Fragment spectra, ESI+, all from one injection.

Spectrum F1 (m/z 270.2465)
57.0702 22 C4H9+
67.0540 43 C5H7+
69.0699 100 C5H9+
71.0484 17 C4H7O+
71.0854 27 C5H11+
81.0701 67 C6H9+
83.0857 52 C6H11+
85.0649 42 C5H9O+
95.0860 83 C7H11+
97.1019 32 C7H13+
107.0855 26 C8H11+
109.1013 60 C8H13+
111.0791 17
123.1173 28 C9H15+
135.1171 25 C10H15+
195.1384 66
207.2101 15 C15H27+ loss of CH5NO2
215.0802 21
226.0736 21
241.1326 14
245.0874 25
255.1073 15
Interpretation: C16H32NO2+; most likely C16H28O2 as [M+NH4]+. No structure assigned. Confidence 0.72. It comes off at 36.1 min.

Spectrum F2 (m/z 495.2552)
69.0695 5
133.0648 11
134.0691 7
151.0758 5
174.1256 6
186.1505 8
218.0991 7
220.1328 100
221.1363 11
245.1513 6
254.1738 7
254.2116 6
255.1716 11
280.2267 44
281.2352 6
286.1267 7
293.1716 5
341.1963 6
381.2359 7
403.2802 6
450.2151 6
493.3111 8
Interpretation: Low-mass fragments fit 151.0758 C9H11O2+, 69.0695 C5H9+. Ranked ion formulas (unconfirmed): C23H40N2NaO6S+ (87% of fragment height). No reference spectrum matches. It comes off at 36.1 min.

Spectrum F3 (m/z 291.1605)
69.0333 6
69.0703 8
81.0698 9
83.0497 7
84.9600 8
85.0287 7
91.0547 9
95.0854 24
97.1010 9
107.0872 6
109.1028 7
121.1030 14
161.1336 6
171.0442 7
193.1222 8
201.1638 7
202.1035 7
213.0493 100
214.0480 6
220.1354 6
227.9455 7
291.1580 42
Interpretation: Low-mass fragments fit 97.1010 C7H13+, 95.0854 C7H11+, 91.0547 C7H7+, 85.0287 C4H5O2+, 83.0497 C5H7O+, 81.0698 C6H9+, 69.0703 C5H9+, 69.0333 C4H5O+. Formula: undetermined. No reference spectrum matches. It comes off at 36.2 min.

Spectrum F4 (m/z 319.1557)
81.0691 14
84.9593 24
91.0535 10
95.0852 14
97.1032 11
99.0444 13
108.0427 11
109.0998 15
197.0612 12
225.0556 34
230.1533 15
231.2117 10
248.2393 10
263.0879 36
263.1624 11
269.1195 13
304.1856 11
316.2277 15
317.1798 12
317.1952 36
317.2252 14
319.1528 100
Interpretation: Low-mass fragments fit 99.0444 C5H7O2+, 95.0852 C7H11+. Formula: undetermined. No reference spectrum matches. It comes off at 36.2 min.

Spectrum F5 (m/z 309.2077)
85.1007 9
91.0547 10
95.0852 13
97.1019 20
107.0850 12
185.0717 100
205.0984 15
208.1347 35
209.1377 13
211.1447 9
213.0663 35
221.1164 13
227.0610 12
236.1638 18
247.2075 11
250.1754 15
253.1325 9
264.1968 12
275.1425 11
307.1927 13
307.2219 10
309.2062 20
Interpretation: Low-mass fragments fit 97.1019 C7H13+, 95.0852 C7H11+, 91.0547 C7H7+, 85.1007 C6H13+. Formula: undetermined. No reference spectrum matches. It comes off at 36.2 min.

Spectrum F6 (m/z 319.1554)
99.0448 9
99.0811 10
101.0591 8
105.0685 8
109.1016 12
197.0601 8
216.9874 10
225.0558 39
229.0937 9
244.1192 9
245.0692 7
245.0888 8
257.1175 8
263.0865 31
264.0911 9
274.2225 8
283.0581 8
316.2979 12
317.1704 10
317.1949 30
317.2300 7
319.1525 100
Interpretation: Low-mass fragments fit 109.1016 C8H13+, 99.0811 C6H11O+, 99.0448 C5H7O2+. Formula: undetermined. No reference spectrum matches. It comes off at 36.2 min.

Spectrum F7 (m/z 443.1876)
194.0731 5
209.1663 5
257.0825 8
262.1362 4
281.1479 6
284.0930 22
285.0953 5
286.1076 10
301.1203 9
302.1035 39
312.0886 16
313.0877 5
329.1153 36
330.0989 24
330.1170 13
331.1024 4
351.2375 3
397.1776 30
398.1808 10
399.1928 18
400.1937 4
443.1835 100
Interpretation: Mass differences fit CO2 to 399.1928, CH2O2 to 397.1776. Formula: undetermined. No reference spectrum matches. It comes off at 36.3 min.

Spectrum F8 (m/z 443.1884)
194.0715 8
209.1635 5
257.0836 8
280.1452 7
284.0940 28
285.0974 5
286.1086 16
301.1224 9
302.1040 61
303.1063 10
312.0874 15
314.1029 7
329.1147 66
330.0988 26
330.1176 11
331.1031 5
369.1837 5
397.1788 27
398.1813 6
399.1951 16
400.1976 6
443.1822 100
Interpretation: Mass differences fit CO2 to 399.1951, CH2O2 to 397.1788. Formula: undetermined. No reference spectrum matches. It comes off at 36.3 min.

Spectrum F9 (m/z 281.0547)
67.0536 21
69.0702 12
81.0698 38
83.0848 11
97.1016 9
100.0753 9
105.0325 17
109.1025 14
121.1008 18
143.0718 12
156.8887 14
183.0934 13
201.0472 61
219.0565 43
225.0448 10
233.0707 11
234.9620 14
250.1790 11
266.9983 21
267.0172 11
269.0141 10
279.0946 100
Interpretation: Low-mass fragments fit 69.0702 C5H9+. Formula: undetermined. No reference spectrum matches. It comes off at 36.3 min.

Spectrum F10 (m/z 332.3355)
81.0694 6 C6H9+
91.0544 61 C7H7+
95.0855 3
105.0328 7
149.0600 36
150.0612 4
207.0312 8
219.1020 3
223.0648 30
224.0652 7
225.0438 39
227.0206 4
240.2692 100 C16H34N+ loss of C7H8
241.2717 13
247.1236 3
254.8702 5
281.0551 4
299.0609 9
300.0650 4
308.8998 5
330.2462 4
332.3320 94 C23H42N+ (precursor)
Interpretation: Tentatively Benzyl-dimethyl-tetradecylammonium, CCCCCCCCCCCCCC[N+](C)(C)Cc1ccccc1 or a related isomer (C23H42N, [M]+). Class: Benzene and substituted derivatives. Confidence 0.58. It comes off at 36.3 min.
Ranked candidates for C23H42N [M]+: Benzyl-dimethyl-tetradecylammonium, CCCCCCCCCCCCCC[N+](C)(C)Cc1ccccc1 58%; something else 42%

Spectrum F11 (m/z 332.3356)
58.0644 6 C3H8N+
91.0541 49 C7H7+
92.0576 3
95.0857 3
149.0599 10
207.0320 3
208.0340 2
223.0638 9
224.0634 3
225.0438 14
226.0460 2
240.2691 93 C16H34N+ loss of C7H8
241.2723 18
242.2751 2
247.1192 2
299.0616 5
314.0938 5
332.3315 100 C23H42N+ (precursor)
Interpretation: The ion is C23H42N+. Class: Benzene and substituted derivatives. A better scan would help confirm this. Confidence 0.98. It comes off at 36.3 min.

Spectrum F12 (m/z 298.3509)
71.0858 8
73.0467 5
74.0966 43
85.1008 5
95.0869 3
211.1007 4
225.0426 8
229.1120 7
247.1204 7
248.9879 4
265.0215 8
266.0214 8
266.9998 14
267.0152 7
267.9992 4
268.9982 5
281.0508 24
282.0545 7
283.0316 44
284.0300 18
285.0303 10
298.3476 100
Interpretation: Low-mass fragments fit 85.1008 C6H13+, 74.0966 C4H12N+, 71.0858 C5H11+. Formula: undetermined. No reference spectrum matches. It comes off at 36.4 min.

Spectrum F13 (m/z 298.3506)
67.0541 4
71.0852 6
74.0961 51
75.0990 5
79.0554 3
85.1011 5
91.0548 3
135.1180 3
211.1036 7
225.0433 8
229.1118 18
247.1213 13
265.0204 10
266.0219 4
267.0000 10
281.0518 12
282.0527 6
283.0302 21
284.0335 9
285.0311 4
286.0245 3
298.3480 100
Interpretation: Low-mass fragments fit 91.0548 C7H7+, 85.1011 C6H13+, 74.0961 C4H12N+, 71.0852 C5H11+, 67.0541 C5H7+. Formula: undetermined. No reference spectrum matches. It comes off at 36.4 min.

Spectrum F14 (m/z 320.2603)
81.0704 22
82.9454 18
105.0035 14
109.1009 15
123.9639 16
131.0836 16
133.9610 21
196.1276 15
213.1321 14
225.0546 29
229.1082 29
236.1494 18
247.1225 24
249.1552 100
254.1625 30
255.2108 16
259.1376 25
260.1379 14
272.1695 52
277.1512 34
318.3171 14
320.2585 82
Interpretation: Low-mass fragments fit 109.1009 C8H13+, 81.0704 C6H9+. Formula: undetermined. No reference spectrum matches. It comes off at 36.4 min.

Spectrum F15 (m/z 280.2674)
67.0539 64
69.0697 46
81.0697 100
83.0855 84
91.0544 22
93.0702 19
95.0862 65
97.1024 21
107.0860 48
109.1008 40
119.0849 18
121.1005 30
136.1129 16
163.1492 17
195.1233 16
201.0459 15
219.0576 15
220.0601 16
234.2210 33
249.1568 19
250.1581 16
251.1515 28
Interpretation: Low-mass fragments fit 69.0697 C5H9+, 67.0539 C5H7+. Formula: undetermined. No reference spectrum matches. It comes off at 36.4 min.

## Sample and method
Instrument: maXis
Preparation in this study: Cultures grown in DMBgly, KsB, MM9 or R4 media; extracts analysed by LC-MS/MS on a maXis qTOF.
Study design: Paired omics dataset of Pseudomonas, Streptomyces and Nocardia strains grown in different media, with medium controls and blanks. Metabolites were profiled by LC-MS for molecular networking.
This injection: run type: medium control; medium: MM9
Title: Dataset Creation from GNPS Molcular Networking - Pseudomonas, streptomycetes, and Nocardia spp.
